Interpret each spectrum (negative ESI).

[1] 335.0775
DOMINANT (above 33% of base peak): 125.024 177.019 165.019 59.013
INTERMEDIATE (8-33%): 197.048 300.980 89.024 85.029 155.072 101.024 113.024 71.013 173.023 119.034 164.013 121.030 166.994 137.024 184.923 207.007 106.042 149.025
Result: Ion formula probably C16H15O8-. Estimated probability 0.67. The spectrum may be mixed. RT = 306 s Collision energy 40.
Peak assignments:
- 177.019 C9H5O4-
- 165.019 C8H5O4-
- 137.024 C7H5O3-
- 125.024 C6H5O3-
- 121.030 C7H5O2-
- 119.034 C4H7O4-
- 113.024 C5H5O3-
- 101.024 C4H5O3-
- 89.024 C3H5O3-
- 85.029 C4H5O2-
- 71.013 C3H3O2-
- 59.013 C2H3O2-

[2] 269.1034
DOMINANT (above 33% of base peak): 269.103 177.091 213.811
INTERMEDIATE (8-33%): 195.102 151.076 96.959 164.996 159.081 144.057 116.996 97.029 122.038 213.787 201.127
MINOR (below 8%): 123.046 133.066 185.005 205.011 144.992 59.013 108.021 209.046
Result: C13H17O6-; most likely C13H18O6 as [M-H]-. No structure assigned. A better scan would help confirm this. Estimated probability 0.91. RT = 308 s Collision energy 40.
Peak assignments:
- 269.103 C13H17O6- (precursor)
- 195.102 C11H15O3- (C2H2O3 lost)
- 177.091 C11H13O2- (C2H4O4 lost)
- 159.081 C11H11O-
- 151.076 C9H11O2-
- 144.057 C10H8O-•
- 133.066 C9H9O-
- 122.038 C7H6O2-•
- 108.021 C6H4O2-•
- 97.029 C5H5O2-
- 59.013 C2H3O2-

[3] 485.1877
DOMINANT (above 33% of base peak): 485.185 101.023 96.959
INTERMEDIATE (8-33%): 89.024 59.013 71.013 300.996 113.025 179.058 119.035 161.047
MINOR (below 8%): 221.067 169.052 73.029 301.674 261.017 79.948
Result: Ion formula C19H33O14-; adduct and structure open. A better scan would help confirm this. RT = 306 s Collision energy 40.

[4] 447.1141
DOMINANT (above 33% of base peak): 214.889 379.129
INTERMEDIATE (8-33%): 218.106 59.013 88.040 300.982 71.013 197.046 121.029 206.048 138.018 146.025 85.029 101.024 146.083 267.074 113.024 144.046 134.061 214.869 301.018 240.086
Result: Unassigned. RT = 303 s Collision energy 40.

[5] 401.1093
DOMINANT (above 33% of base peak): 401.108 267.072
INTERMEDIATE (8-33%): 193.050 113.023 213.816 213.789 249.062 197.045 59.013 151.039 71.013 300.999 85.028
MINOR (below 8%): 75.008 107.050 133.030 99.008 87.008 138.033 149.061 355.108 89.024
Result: Ion formula C17H21O11-; adduct and structure open. Estimated probability 0.99. RT = 306 s Collision energy 40.
Peak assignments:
- 401.108 C17H21O11- (precursor)
- 197.045 C9H9O5-
- 193.050 C10H9O4-
- 151.039 C8H7O3-
- 113.023 C5H5O3-
- 107.050 C7H7O-
- 99.008 C4H3O3-
- 89.024 C3H5O3-
- 87.008 C3H3O3-
- 85.028 C4H5O2-
- 75.008 C2H3O3-
- 71.013 C3H3O2-
- 59.013 C2H3O2-

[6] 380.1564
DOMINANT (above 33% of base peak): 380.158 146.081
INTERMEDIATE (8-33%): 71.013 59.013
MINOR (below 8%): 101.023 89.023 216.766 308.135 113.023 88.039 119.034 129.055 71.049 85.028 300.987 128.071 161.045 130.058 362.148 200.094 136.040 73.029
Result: Unassigned. RT = 308 s Collision energy 40.

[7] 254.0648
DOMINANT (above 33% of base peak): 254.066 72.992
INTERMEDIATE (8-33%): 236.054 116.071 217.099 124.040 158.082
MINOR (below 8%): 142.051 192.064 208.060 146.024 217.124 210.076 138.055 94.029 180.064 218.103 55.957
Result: Losses from the precursor: C2H2O3 to 180.064. RT = 307 s Collision energy 40.

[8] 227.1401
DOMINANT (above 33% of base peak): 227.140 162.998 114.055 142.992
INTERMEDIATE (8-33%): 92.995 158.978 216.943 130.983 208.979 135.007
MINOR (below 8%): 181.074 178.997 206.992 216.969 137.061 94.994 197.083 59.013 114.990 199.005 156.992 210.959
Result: Unassigned. The spectrum may be mixed. RT = 305 s Collision energy 40.

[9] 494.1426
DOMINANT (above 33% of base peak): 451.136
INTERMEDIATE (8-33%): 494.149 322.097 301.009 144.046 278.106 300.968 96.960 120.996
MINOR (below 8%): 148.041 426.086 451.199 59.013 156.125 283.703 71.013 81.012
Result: Unknown. RT = 304 s Collision energy 40.

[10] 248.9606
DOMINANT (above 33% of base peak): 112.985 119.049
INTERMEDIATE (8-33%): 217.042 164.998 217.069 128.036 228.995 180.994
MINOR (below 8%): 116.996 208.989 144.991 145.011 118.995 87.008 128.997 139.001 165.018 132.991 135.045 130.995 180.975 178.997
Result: Probably not a sample metabolite as such: salt cluster ion, C4H4O8Na3-. Estimated probability 0.96. The spectrum may be mixed. RT = 305 s Collision energy 40.

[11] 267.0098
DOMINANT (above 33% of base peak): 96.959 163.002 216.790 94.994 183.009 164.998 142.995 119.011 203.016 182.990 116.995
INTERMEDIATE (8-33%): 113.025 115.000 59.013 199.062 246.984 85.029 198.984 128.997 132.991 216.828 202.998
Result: Not annotated. RT = 304 s Collision energy 40.

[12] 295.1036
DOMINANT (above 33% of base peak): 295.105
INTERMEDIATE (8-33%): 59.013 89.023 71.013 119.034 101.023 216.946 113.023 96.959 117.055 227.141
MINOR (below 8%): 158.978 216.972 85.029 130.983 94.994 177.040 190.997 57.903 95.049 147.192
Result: Unassigned. RT = 303 s Collision energy 40.

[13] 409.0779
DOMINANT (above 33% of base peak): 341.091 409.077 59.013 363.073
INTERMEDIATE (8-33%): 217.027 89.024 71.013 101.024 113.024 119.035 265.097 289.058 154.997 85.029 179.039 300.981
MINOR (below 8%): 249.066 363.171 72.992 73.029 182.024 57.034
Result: Not annotated. RT = 307 s Collision energy 40.

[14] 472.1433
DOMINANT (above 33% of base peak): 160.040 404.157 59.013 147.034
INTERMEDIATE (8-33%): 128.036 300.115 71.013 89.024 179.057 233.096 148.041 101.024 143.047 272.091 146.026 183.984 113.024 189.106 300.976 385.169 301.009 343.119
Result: No annotation. RT = 307 s Collision energy 40.

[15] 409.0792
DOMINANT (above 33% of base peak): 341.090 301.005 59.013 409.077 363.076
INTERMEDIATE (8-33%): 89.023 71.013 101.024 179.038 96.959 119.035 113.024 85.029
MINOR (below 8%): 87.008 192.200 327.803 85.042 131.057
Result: No confident match or formula. RT = 304 s Collision energy 40.

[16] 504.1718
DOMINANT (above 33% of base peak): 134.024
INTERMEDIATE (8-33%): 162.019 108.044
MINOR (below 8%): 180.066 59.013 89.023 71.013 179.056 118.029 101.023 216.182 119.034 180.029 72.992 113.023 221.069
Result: Not annotated. The spectrum may be mixed. RT = 306 s Collision energy 40.

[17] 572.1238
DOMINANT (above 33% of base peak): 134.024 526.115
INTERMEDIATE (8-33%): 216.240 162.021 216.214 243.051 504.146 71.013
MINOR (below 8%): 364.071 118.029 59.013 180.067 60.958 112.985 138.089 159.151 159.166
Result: Ion formula probably C21H27NNaO16-. Another ion of the same compound would help confirm this. Estimated probability 0.82. RT = 303 s Collision energy 40.
Peak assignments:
- 526.115 C20H25NNaO14- (CH2O2 lost)
- 364.071 C9H18NO14-
- 243.051 C13H9NO4-•
- 138.089 C6H13NNaO-
- 134.024 C7H4NO2-
- 118.029 C7H4NO-
- 112.985 C2H2NaO4-
- 71.013 C3H3O2-
- 59.013 C2H3O2-

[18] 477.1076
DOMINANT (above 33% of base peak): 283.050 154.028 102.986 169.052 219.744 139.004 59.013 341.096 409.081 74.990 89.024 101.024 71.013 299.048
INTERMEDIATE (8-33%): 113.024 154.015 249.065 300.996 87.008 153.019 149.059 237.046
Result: Unassigned. The spectrum may be mixed. RT = 307 s Collision energy 40.

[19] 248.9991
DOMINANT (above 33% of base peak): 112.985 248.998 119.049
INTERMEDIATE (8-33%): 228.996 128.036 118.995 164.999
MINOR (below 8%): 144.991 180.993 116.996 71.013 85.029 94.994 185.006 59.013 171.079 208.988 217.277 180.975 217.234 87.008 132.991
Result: No confident match or formula. The spectrum may be mixed. RT = 307 s Collision energy 40.

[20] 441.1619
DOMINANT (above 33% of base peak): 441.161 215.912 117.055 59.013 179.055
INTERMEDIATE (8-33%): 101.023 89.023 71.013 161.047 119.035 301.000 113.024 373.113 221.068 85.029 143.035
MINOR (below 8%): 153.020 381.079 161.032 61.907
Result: Ion formula C17H29O13-; adduct and structure open. Estimated probability 1.00. RT = 305 s Collision energy 40.
Peak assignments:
- 441.161 C17H29O13- (precursor)
- 373.113 C16H21O10- (CH8O3 lost)
- 179.055 C6H11O6-
- 143.035 C6H7O4-
- 119.035 C4H7O4-
- 117.055 C5H9O3-
- 113.024 C5H5O3-
- 101.023 C4H5O3-
- 89.023 C3H5O3-
- 85.029 C4H5O2-
- 71.013 C3H3O2-
- 59.013 C2H3O2-

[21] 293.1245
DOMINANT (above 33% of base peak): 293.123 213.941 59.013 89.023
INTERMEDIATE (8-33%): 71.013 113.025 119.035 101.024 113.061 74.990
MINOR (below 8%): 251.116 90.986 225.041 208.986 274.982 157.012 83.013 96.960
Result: Ion formula probably C12H21O8-. Estimated probability 0.77. The spectrum may be mixed. RT = 305 s Collision energy 40.
Peak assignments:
- 293.123 C12H21O8- (precursor)
- 119.035 C4H7O4-
- 113.061 C6H9O2-
- 113.025 C5H5O3-
- 101.024 C4H5O3-
- 89.023 C3H5O3-
- 83.013 C4H3O2-
- 71.013 C3H3O2-
- 59.013 C2H3O2-

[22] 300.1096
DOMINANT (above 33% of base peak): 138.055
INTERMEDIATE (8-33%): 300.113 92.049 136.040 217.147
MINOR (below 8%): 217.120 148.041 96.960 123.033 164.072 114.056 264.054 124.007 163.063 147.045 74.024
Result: C13H18NO7-; most likely C13H19NO7 as [M-H]-. No structure assigned. A better scan would help confirm this. Estimated probability 0.87. RT = 307 s Collision energy 40.
Chance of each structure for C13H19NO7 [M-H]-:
- CCC1=C(C)C(=O)N(C2OC(CO)C(O)C(O)C2O)C1=O (26%)
- something else (74%)
Peak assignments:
- 138.055 C7H8NO2-
- 136.040 C7H6NO2-
- 92.049 C6H6N-

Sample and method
Sample origin: Triticum aestivum
MS platform: Thermo Q Exactive HF-X Orbitrap
Extract: 80% methanol
Method: negative polarity, C18
Material: grain
Strain: Zhoumai 22
Sample metadata: sample source: wheat grains; cultivar: ZM22
Dataset: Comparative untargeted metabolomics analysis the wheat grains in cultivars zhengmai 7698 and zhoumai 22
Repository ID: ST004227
